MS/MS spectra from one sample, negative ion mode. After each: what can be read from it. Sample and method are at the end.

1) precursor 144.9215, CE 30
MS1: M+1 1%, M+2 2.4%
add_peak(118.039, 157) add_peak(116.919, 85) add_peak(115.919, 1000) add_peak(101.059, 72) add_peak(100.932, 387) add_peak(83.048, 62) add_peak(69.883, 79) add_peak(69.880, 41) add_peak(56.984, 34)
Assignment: Reads as inorganic or metal-containing ion. Elutes at 751 s.

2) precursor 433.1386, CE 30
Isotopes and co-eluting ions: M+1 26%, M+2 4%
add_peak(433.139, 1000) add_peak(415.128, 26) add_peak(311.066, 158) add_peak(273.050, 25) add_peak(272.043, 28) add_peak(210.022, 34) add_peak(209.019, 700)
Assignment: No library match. Tentative formulas, best first: C16H25N4O8S-, score 0.24. Elutes at 746 s.

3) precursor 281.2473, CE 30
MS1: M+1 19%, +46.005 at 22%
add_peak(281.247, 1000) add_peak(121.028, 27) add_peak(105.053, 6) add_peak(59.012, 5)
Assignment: The ion is C18H33O2-. May be an in-source fragment. Elutes at 752 s.

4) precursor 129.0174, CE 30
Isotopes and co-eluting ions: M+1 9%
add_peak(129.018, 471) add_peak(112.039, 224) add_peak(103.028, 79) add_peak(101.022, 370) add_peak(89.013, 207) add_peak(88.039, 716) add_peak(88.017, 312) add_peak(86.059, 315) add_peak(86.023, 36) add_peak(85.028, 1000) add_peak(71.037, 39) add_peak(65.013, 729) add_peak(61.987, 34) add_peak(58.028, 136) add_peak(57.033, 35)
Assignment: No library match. No confident formula. Losses from the precursor: CO to 101.022, CO2 to 85.028. Elutes at 762 s.

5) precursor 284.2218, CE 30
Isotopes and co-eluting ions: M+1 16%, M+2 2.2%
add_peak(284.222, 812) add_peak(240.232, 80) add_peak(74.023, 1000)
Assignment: The ion is C16H30NO3-. Much of the strong signal is not assigned to this ion. Elutes at 748 s.

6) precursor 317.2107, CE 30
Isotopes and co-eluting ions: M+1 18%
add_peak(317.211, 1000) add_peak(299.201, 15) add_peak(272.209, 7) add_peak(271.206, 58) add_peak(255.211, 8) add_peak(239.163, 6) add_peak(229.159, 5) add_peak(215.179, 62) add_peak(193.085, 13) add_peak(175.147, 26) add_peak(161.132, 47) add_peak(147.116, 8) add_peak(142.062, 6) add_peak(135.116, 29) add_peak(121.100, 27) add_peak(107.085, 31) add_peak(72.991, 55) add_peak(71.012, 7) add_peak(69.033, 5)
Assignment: The ion is C20H29O3-. Elutes at 749 s.

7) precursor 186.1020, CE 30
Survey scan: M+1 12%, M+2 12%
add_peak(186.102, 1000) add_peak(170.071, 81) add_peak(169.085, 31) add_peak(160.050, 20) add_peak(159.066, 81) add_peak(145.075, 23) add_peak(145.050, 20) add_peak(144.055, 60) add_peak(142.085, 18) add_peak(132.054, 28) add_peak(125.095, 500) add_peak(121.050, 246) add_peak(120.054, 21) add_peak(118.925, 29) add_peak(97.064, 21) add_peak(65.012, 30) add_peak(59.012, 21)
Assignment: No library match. No confident formula. Losses from the precursor: C3H6 to 144.055. Elutes at 759 s.

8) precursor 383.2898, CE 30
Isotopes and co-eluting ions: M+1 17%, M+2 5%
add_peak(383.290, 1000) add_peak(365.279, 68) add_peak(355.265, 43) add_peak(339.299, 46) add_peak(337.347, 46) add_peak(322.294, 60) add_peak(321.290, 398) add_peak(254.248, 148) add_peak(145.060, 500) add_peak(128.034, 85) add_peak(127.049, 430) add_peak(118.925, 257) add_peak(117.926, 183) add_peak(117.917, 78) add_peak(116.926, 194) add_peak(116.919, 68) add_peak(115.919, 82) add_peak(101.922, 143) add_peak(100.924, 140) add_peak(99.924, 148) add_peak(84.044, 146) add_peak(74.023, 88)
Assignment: [M-H]- of C21H40N2O4; a weak lead is Gln-C16:0, CCCCCCCCCCCCCCCC(=O)NC(CCC(N)=O)C(=O)O or something close to it. Elutes at 754 s.

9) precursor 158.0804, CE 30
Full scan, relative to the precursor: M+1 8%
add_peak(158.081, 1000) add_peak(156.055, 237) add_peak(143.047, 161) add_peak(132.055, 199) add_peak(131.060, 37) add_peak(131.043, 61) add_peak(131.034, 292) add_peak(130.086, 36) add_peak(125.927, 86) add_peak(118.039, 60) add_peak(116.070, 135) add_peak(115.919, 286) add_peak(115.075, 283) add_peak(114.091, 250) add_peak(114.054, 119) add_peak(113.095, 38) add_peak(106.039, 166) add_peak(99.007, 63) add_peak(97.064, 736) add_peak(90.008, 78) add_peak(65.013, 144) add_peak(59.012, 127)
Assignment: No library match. No confident formula. Losses from the precursor: C2H2O to 116.070, HNCO to 115.075, CO2 to 114.091. Elutes at 742 s.

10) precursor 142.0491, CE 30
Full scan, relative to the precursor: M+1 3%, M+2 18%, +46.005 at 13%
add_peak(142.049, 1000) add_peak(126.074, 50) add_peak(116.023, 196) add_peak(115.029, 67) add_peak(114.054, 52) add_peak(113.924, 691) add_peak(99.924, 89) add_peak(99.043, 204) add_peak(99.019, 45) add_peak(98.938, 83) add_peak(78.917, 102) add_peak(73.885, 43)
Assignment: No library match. No confident formula. Losses from the precursor: HNCO to 99.043. Elutes at 759 s.

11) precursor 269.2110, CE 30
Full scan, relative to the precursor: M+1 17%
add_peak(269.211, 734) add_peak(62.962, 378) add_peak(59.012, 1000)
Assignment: Tentative composition C16H29O3-. Much of the strong signal is not assigned to this ion. Elutes at 750 s.

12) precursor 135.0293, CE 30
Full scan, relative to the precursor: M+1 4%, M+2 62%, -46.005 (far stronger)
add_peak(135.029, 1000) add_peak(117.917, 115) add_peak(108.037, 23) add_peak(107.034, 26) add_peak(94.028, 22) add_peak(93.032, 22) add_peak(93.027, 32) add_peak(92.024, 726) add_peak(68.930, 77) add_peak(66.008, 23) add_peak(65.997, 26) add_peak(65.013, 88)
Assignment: Tentative composition C4H7O5-. The call may need more than this one scan. Elutes at 765 s.

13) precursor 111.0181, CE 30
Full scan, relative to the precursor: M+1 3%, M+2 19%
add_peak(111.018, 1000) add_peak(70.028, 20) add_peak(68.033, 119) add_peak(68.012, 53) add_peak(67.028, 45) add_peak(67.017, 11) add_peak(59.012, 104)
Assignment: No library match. No confident formula. Losses from the precursor: HNCO to 68.012, CO2 to 67.028. Elutes at 750 s.

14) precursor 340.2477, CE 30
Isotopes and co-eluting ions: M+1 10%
add_peak(340.247, 1000)[precursor] add_peak(322.237, 61)[C19H32NO3- (loss of H2O)] add_peak(310.274, 30) add_peak(306.243, 42) add_peak(298.246, 26) add_peak(297.240, 311) add_peak(296.258, 439)[C18H34NO2- (loss of CO2)] add_peak(292.262, 21) add_peak(279.232, 41)[C18H31O2- (loss of CH3NO2)] add_peak(263.238, 32) add_peak(237.221, 57)[C16H29O-] add_peak(210.112, 49)[C11H16NO3-] add_peak(199.133, 31)[C11H19O3-] add_peak(182.117, 29)[C10H16NO2-] add_peak(180.138, 39)[C11H18NO-] add_peak(180.101, 40)[C10H14NO2-] add_peak(172.105, 27) add_peak(171.101, 557)[C9H15O3-] add_peak(100.038, 31) add_peak(84.044, 120) add_peak(78.957, 24) add_peak(59.012, 25)
Assignment: C19H34NO4-; most likely C19H35NO4 as [M-H]-. No structure assigned. Elutes at 753 s.

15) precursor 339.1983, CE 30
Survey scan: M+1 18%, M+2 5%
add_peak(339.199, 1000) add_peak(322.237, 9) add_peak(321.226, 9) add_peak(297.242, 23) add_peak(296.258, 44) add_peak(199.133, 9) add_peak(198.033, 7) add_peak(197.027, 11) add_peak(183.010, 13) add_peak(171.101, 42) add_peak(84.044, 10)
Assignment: Tentative composition C19H31O3S-. Elutes at 751 s.

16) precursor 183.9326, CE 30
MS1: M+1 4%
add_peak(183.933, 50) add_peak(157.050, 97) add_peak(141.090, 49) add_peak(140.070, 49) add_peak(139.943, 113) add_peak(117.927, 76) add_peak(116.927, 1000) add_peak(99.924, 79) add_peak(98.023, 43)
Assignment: Reads as inorganic or metal-containing ion. Elutes at 757 s.

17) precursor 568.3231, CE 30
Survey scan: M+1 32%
add_peak(568.323, 628)[precursor] add_peak(550.313, 62)[C26H49NO9P- (loss of H2O)] add_peak(479.295, 170) add_peak(478.292, 1000)[C23H45NO7P- (loss of C3H6O3)] add_peak(437.285, 94) add_peak(436.281, 622)[C21H43NO6P-] add_peak(393.240, 130)[C19H38O6P-] add_peak(375.229, 93)[C19H36O5P-] add_peak(239.237, 136)[C16H31O-] add_peak(238.048, 86)[C7H13NO6P-] add_peak(196.036, 145)[C5H11NO5P-] add_peak(182.020, 58)[C4H9NO5P-] add_peak(152.994, 229)[C3H6O5P-] add_peak(140.010, 67) add_peak(78.957, 342)
Assignment: Tentative composition C26H51NO10P-. Likely class: Glycerophospholipids. Elutes at 744 s.

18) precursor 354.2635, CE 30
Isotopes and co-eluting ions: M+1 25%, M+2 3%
add_peak(354.263, 1000)[precursor] add_peak(336.254, 11) add_peak(313.227, 18) add_peak(311.241, 29) add_peak(310.238, 291)[C18H32NO3- (loss of C2H4O)] add_peak(309.242, 13)[C19H33O3- (loss of CH3NO)] add_peak(306.243, 15)[C19H32NO2- (loss of CH4O2)] add_peak(298.246, 42) add_peak(297.242, 304)[C18H33O3- (loss of C2H3NO)] add_peak(293.231, 12) add_peak(292.263, 15)[C19H34NO- (loss of CH2O3)] add_peak(292.228, 98) add_peak(281.248, 54)[C18H33O2- (loss of C2H3NO2)] add_peak(279.231, 20)[C18H31O2- (loss of C2H5NO2)] add_peak(266.248, 16)[C17H32NO- (loss of C3H4O3)] add_peak(264.232, 45)[C17H30NO- (loss of C3H6O3)] add_peak(212.128, 20)[C11H18NO3-] add_peak(185.117, 41)[C10H17O3-] add_peak(182.117, 16)[C10H16NO2-] add_peak(171.101, 62)[C9H15O3-] add_peak(118.049, 18) add_peak(74.023, 243)
Assignment: Tentative composition C20H36NO4-. Elutes at 751 s.

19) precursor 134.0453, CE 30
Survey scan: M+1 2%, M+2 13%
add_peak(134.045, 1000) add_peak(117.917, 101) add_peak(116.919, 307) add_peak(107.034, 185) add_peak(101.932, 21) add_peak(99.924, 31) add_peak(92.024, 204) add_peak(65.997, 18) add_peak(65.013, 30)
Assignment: Tentative composition C4H8NO4-. May be an in-source fragment. Elutes at 745 s.

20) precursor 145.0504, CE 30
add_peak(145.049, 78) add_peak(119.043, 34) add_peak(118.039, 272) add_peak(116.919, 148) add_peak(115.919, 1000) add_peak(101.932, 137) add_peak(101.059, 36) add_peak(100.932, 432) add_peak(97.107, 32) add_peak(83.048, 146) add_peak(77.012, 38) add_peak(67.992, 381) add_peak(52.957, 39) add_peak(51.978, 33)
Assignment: The ion is C6H9O4-. Much of the strong signal is not assigned to this ion. The spectrum may be mixed. Elutes at 753 s.

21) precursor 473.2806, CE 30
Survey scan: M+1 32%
add_peak(473.281, 1000)[precursor] add_peak(267.115, 6)[C14H20O3P-] add_peak(205.158, 9)[C14H21O-]
Assignment: The ion is C28H42O4P-. This scan alone may not settle the call. Elutes at 753 s.

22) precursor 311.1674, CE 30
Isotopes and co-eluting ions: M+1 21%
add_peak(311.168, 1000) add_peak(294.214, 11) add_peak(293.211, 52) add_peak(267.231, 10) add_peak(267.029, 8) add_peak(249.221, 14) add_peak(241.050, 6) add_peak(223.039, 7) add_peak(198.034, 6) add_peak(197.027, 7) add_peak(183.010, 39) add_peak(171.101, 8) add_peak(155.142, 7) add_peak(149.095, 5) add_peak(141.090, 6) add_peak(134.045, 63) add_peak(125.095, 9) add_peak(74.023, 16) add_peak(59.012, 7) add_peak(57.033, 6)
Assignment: The ion is C17H27O3S-. This scan alone may not settle the call. Elutes at 753 s.

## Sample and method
Organism or sample type: Homo sapiens
Strain: RKO
Treatment: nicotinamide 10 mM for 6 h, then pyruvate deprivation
Material: colorectal cancer cells
Method: negative mode, HSS T3 reversed phase
Genotype: wild type (negative control shRNA)
Time: 72 h pyruvate deprivation
Data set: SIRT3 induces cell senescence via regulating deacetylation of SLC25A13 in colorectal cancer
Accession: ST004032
